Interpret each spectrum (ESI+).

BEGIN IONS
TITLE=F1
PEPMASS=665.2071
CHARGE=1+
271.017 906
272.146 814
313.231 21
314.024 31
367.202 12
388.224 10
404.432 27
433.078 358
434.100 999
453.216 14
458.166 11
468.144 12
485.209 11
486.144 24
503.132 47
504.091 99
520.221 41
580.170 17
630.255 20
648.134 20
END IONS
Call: Ion formula probably C31H37O16+. A better scan would help confirm this. Much of the strong signal is not assigned to this ion. RT 49.9 min. Collision energy 35.

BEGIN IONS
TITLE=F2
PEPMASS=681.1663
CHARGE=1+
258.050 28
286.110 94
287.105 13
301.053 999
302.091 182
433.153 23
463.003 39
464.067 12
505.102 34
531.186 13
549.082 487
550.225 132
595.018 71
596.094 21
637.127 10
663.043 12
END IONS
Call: The ion is C30H33O18+. A better scan would help confirm this. RT 49.9 min. Collision energy 35.

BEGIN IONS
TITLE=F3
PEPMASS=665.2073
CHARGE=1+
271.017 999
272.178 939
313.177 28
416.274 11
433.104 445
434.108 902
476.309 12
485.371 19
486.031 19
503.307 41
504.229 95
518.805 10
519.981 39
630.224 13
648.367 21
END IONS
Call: Ion formula probably C31H37O16+. A better scan would help confirm this. RT 49.9 min. Collision energy 35.

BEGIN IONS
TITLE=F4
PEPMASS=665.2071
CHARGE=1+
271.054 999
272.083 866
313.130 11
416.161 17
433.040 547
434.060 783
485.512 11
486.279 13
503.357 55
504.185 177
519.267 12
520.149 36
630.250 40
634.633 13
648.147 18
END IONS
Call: Ion formula probably C31H37O16+. A better scan would help confirm this. RT 49.9 min. Collision energy 35.
Annotated peaks: 272.083 C19H12O2+•; 433.040 C19H13O12+; 504.185 C22H32O13+•

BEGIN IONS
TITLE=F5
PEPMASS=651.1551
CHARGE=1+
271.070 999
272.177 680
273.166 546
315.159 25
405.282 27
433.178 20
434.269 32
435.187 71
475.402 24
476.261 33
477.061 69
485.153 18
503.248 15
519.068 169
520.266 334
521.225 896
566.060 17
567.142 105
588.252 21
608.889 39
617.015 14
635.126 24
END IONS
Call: The ion is C29H31O17+. A better scan would help confirm this. Much of the strong signal is not assigned to this ion. RT 50.0 min. Collision energy 35.

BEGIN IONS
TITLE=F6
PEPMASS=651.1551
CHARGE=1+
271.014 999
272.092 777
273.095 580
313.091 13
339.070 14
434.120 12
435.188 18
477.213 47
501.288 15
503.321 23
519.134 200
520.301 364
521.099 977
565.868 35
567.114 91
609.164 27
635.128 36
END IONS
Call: The ion is C29H31O17+. A better scan would help confirm this. Much of the strong signal is not assigned to this ion. RT 50.1 min. Collision energy 35.

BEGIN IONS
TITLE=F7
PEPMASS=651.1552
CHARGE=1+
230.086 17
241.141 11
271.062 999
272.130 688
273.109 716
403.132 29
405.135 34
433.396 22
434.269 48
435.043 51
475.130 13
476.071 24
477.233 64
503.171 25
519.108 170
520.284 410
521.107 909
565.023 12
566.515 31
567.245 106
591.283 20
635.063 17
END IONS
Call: The ion is C29H31O17+. A better scan would help confirm this. RT 50.1 min. Collision energy 35.

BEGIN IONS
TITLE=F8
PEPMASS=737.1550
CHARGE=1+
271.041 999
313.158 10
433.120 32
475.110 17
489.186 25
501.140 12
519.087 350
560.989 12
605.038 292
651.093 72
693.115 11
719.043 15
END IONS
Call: Ion formula probably C32H33O20+. A better scan would help confirm this. RT 50.1 min. Collision energy 35.

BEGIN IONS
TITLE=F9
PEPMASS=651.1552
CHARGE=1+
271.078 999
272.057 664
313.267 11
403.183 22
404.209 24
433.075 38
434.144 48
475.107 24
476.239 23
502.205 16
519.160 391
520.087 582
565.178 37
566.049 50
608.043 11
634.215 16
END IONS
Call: The ion is C29H31O17+. A better scan would help confirm this. RT 50.1 min. Collision energy 35.

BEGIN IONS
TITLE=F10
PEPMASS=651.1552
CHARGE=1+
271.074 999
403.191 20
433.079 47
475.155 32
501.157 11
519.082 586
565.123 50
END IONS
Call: Ion C29H31O17+, likely [M+H]+ of C29H30O17; structure open. A better scan would help confirm this. RT 50.2 min. Collision energy 35.
Annotated peaks: 271.074 C19H11O2+

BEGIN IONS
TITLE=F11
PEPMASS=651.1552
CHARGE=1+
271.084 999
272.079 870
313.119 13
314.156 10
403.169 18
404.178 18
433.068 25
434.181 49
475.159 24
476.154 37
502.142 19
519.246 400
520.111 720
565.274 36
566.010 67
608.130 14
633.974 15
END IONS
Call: The ion is C29H31O17+. A better scan would help confirm this. Much of the strong signal is not assigned to this ion. RT 50.2 min. Collision energy 35.

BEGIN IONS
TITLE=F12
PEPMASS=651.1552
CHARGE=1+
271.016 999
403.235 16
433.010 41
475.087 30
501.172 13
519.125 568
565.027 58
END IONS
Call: The ion is C29H31O17+. A better scan would help confirm this. RT 50.2 min. Collision energy 35.

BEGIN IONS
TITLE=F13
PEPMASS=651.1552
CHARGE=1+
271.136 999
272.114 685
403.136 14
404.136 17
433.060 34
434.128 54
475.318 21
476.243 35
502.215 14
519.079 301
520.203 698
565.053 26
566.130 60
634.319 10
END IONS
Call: The ion is C29H31O17+. A better scan would help confirm this. Much of the strong signal is not assigned to this ion. RT 50.2 min. Collision energy 35.

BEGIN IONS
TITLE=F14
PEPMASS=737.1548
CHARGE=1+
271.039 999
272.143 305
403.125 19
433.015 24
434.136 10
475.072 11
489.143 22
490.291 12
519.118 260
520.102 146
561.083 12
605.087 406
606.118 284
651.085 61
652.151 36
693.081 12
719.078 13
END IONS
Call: Tentative formulas, best first: C26H34N4O19P+ (93% of fragment height). RT 50.2 min. Collision energy 35.

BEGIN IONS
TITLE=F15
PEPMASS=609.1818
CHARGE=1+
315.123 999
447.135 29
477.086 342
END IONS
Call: Ion formula probably C28H33O15+. RT 50.2 min. Collision energy 35.
Annotated peaks: 315.123 C18H19O5+; 477.086 C18H21O15+

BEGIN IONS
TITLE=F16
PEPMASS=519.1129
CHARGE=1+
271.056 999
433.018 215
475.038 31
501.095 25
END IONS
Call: The ion is C24H23O13+. A better scan would help confirm this. RT 50.2 min. Collision energy 35.

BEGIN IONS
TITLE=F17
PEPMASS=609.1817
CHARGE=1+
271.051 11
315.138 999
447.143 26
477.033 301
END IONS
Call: Ion formula probably C28H33O15+. A better scan would help confirm this. RT 50.2 min. Collision energy 35.
Candidates for C28H32O15 [M+H]+, with the chance of each: Diosmin, COc1ccc(-c2cc(=O)c3c(O)cc(OC4OC(COC5OC(C)C(O)C(O)C5O)C(O)C(O)C4O)cc3o2)cc1O: 21%; Spinosin, COc1cc2oc(-c3ccc(O)cc3)cc(=O)c2c(O)c1C1OC(CO)C(O)C(O)C1OC1OC(CO)C(O)C(O)C1O: 3%; none of these: 76%
Annotated peaks: 315.138 C22H19O2+

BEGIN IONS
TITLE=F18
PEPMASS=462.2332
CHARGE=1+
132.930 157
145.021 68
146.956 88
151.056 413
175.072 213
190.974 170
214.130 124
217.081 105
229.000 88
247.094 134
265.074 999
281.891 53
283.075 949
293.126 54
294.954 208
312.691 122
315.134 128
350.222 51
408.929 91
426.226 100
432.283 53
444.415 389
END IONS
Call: Ion formula probably C21H36NO10+. A better scan would help confirm this. Much of the strong signal is not assigned to this ion. RT 50.3 min. Collision energy 35.

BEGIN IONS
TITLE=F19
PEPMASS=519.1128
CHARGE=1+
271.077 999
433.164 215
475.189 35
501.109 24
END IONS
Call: Ion formula probably C24H23O13+. A better scan would help confirm this. RT 50.3 min. Collision energy 35.

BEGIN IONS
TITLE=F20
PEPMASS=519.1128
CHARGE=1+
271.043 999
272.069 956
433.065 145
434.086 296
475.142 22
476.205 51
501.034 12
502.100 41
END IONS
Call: The ion is C24H23O13+. A better scan would help confirm this. RT 50.3 min. Collision energy 35.

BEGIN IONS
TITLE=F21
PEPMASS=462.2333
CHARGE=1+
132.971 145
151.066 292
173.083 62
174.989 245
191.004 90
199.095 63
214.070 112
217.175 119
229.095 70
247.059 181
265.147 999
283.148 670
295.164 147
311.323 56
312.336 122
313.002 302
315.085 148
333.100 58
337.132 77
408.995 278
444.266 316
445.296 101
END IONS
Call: Ion formula probably C21H36NO10+. RT 50.3 min. Collision energy 35.

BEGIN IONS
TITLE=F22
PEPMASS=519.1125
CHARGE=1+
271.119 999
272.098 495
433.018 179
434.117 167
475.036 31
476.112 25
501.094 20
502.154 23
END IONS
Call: The ion is C24H23O13+. A better scan would help confirm this. RT 50.3 min. Collision energy 35.

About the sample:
Listed for the study as a whole: Petroselinum crispum, blank sample
Instrument: LTQ-FT (Thermo Fisher Scientific)
This injection: tissue: shoot; treatment: greenhouse grown, 34S labeled; cultivar: Paramount; organism: Petroselinum crispum
Study: LC-MS analysis of parsley
